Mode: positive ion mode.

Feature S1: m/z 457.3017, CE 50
70.0650	100	C4H8N+
228.4262	93
86.0964	26	C5H12N+
57.5375	10
229.1545	9	C11H21N2O3+
114.5659	9
50.4636	9
52.3865	9
98.4880	9
Best ion formula, uncertain: C22H41N4O6+. Eluted at 4.5 min.
Structure candidates for C11H20N2O3 [2M+H]+, most likely first: 12% Pro-ile, CCC(C)C(NC(=O)C1CCCN1)C(=O)O | 3% Leucylproline, CC(C)CC(N)C(=O)N1CCCC1C(=O)O | 85% something else

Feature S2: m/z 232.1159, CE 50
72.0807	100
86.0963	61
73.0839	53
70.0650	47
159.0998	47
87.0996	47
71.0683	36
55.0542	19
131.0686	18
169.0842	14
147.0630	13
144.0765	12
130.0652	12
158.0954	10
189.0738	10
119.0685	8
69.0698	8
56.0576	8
Ion formula C13H15N2O2+; adduct and structure open. What was isolated is the M+1 isotope of that ion. The spectrum may be mixed. Eluted at 4.5 min.

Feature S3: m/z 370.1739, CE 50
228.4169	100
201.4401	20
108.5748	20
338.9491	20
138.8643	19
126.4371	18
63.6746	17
Best ion formula, uncertain: C15H29KN3O5+. This ion alone may not settle the call. Some main peaks are unassigned, so the spectrum may be mixed. Eluted at 4.4 min.

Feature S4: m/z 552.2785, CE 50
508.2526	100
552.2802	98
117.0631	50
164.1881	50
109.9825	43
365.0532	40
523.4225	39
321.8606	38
Ion formula C24H43KN5O7+; adduct and structure open. This ion alone may not settle the call. Eluted at 4.5 min.

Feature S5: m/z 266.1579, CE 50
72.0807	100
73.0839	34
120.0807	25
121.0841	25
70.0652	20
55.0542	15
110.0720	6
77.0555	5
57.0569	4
Likely formula C14H20N2O3 ([M+H]+, ion C14H21N2O3+). What was isolated is the M+1 isotope of that ion. Eluted at 4.4 min.

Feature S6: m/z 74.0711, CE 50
57.0446	100	C2H5N2+ (loss of NH3)
74.0712	83	C2H8N3+ precursor
43.0290	5
56.0494	4
Likely formula C2H7N3 ([M+H]+, ion C2H8N3+). Eluted at 4.3 min.

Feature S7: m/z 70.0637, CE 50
70.0650	100	C4H8N+ precursor
43.0541	1	C3H7+ (loss of HCN)
68.0494	1
41.0385	1	C3H5+ (loss of CH3N)
Best ion formula, uncertain: C4H8N+. Eluted at 4.5 min.

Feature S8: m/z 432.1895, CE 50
358.9939	100
144.0559	100	C8H6N3+
70.0649	98	C4H8N+
218.0639	89
Best ion formula, uncertain: C20H31KN3O5+. This ion alone may not settle the call. Eluted at 4.3 min.

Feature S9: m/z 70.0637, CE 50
70.0650	100	C4H8N+ precursor
43.0541	1	C3H7+ (loss of HCN)
41.0385	1	C3H5+ (loss of CH3N)
68.0494	1
Best ion formula, uncertain: C4H8N+. Eluted at 4.4 min.

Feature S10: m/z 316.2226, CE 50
72.0807	100	C4H10N+
84.0810	19	C5H10N+
86.0963	14	C5H12N+
171.1492	11	C9H19N2O+
312.8861	7
Likely formula C15H29N3O4 ([M+H]+, ion C15H30N3O4+). Eluted at 4.4 min.
Structure candidates for C15H29N3O4 [M+H]+, most likely first: 44% CC(C)C(N)C(=O)NC(C(=O)NC(C(=O)O)C(C)C)C(C)C | 5% CCC(NC(=O)C(N)C(C)C)C(=O)NC(C(=O)O)C(C)CC (in silico) | 51% something else

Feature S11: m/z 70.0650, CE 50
70.0650	100	C4H8N+ precursor
43.0541	1	C3H7+ (loss of HCN)
41.0385	1	C3H5+ (loss of CH3N)
68.0494	1
Ion formula C4H8N+; adduct and structure open. May be an in-source fragment. Eluted at 4.5 min.

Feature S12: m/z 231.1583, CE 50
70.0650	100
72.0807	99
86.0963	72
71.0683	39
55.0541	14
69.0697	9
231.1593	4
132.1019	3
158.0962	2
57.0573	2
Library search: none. No formula scored well. By mass alone: 86.0963 C5H12N+, 72.0807 C4H10N+, 70.0650 C4H8N+, 69.0697 C5H9+, 55.0541 C4H7+. Possible markers: 86.0963 (leucine or isoleucine immonium), 70.0650 (proline immonium). The spectrum may be mixed. Eluted at 4.4 min.

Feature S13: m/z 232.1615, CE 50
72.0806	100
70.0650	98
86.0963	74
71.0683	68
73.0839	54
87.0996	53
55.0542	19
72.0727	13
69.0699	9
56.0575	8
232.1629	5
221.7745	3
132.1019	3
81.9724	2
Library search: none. No formula scored well. The spectrum may be mixed. Eluted at 4.3 min.

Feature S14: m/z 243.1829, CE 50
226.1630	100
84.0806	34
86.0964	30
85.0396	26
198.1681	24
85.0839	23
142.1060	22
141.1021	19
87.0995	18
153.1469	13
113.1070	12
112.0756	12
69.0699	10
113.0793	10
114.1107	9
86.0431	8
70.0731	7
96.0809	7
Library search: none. No formula scored well. By mass alone: 141.1021 C7H13N2O+, 113.1070 C6H13N2+, 112.0756 C6H10NO+, 96.0809 C6H10N+, 86.0964 C5H12N+, 85.0396 C3H5N2O+, 84.0806 C5H10N+, 69.0699 C5H9+. Possible markers: 86.0964 (leucine or isoleucine immonium), 84.0806 (lysine or pipecolate immonium). The spectrum may be mixed. Eluted at 4.5 min.

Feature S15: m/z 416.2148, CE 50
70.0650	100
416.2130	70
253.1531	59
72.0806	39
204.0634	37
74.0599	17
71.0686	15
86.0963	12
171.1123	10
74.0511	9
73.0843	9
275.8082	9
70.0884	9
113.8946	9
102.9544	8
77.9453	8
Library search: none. No formula scored well. By mass alone: 171.1123 C8H15N2O2+, 86.0963 C5H12N+, 74.0599 C3H8NO+, 72.0806 C4H10N+, 70.0650 C4H8N+. Possible markers: 70.0650 (proline immonium). Eluted at 4.3 min.

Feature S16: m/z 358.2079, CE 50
70.0651	100	C4H8N+
112.1120	52	C7H14N+
86.0965	47	C5H12N+
56.0494	44	C3H6N+
314.2195	31
141.1022	18	C7H13N2O+
112.0868	16	C5H10N3+
175.1189	14	C6H15N4O2+
98.0960	13	C6H12N+
142.0861	13	C7H12NO2+
158.0924	11	C6H12N3O2+
297.1943	10
72.0807	9	C4H10N+
84.0802	8	C5H10N+
271.1767	8	C12H23N4O3+ (loss of C3H5NO2)
160.9574	7
Likely formula C15H27N5O5 ([M+H]+, ion C15H28N5O5+). Eluted at 4.5 min.

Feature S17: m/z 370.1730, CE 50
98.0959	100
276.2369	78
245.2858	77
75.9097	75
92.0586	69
Best ion formula, uncertain: C15H29KN3O5+. This ion alone may not settle the call. Some main peaks are unassigned, so the spectrum may be mixed. Eluted at 4.5 min.

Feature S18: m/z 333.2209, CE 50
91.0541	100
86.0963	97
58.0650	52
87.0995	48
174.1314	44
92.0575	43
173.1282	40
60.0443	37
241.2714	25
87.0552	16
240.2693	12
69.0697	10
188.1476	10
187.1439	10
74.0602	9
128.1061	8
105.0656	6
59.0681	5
Likely formula C15H29N3O5 ([M+H]+, ion C15H30N3O5+). Likely class: Carboxylic acids and derivatives. What was isolated is the M+1 isotope of that ion. Eluted at 4.4 min.

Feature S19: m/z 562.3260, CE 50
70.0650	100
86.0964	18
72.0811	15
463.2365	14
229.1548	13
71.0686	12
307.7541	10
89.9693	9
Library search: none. No formula scored well. By mass alone: 86.0964 C5H12N+, 72.0811 C4H10N+, 70.0650 C4H8N+. Possible markers: 86.0964 (leucine or isoleucine immonium), 70.0650 (proline immonium). The spectrum may be mixed. Eluted at 4.4 min.

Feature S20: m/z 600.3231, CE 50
70.0649	100	C4H8N+
229.1546	25	C11H21N2O3+
294.2305	13	C17H30N2O2+•
110.9633	13
Best ion formula, uncertain: C27H46N5O10+. This scan alone may not settle the call. Eluted at 4.3 min.

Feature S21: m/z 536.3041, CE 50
492.2770	100
294.1406	89	C9H20N5O6+
393.2109	84	C17H30N4NaO5+
536.3047	45	C24H43N5NaO7+ precursor
195.0747	34
347.2065	15	C17H31O7+
437.2393	14	C21H33N4O6+ (loss of C3H10NNaO)
59.0214	10
366.9569	10
198.2255	9
170.2060	9
126.0468	8
Likely formula C24H43N5O7 ([M+Na]+, ion C24H43N5NaO7+). Likely class: Polypeptides. Eluted at 4.4 min.
Structure candidates for C24H43N5O7 [M+Na]+, most likely first: 8% CC(C)C(N)C(=O)N1CCCC1C(=O)NC(C(=O)NC(C(=O)NC(C(=O)O)C(C)C)C(C)C)C(C)O (in silico) | 8% CC(C)C(NC(=O)C(NC(=O)C(NC(=O)C(NC(=O)C1CCCN1)C(C)O)C(C)C)C(C)C)C(=O)O (in silico) | 84% something else

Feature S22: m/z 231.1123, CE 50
72.0806	100	C4H10N+
70.0650	86	C4H8N+
86.0963	73
71.0683	35
55.0541	12	C4H7+
69.0699	7	C5H9+
158.0965	6	C11H12N+ (loss of C2H3NO2)
130.0649	3
132.1017	3
188.0694	2
146.0605	1
118.0646	1
143.0732	1
154.0656	1
118.0859	1
53.0384	1
[M+H]+ of C13H14N2O2, probably Tetrahydroharman-3-carboxylic acid, CC1NC(C(=O)O)Cc2c1[nH]c1ccccc21. The spectrum may be mixed. Eluted at 4.4 min.
Structure candidates for C13H14N2O2 [M+H]+, most likely first: 83% Tetrahydroharman-3-carboxylic acid, CC1NC(C(=O)O)Cc2c1[nH]c1ccccc21 | 17% something else

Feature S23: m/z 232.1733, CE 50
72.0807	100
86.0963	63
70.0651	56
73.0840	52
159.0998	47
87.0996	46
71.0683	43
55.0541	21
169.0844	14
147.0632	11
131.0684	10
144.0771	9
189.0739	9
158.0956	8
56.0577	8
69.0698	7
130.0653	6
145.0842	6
Tentatively ValylIsoleucine, CCC(C)C(NC(=O)C(N)C(C)C)C(=O)O or a related isomer (C11H22N2O3, [M+H]+). What was isolated is the M+1 isotope of that ion. Eluted at 4.5 min.

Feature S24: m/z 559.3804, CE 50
70.0650	100	C4H8N+
86.0963	28	C5H12N+
229.1542	27	C11H21N2O3+
242.1858	20	C12H24N3O2+
189.0210	15
93.0929	15
211.1424	15	C9H17N5O+•
155.1390	14
Likely formula C26H47N5O7 ([M+NH4]+, ion C26H51N6O7+). Eluted at 4.5 min.

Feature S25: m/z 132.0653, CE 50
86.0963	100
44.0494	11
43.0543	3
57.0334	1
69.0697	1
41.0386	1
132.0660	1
Ion formula C5H10NO3+; adduct and structure open. Some main peaks are unassigned, so the spectrum may be mixed. The spectrum may be mixed. Eluted at 4.4 min.

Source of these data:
Sample origin: Escherichia coli
MS platform: Thermo Orbitrap Exploris 240
Sample: strain: clinical isolate; treatment: untreated growth control; time: 2 h; material: culture supernatant; sample source: E coli bacteria medium supernatant
Title: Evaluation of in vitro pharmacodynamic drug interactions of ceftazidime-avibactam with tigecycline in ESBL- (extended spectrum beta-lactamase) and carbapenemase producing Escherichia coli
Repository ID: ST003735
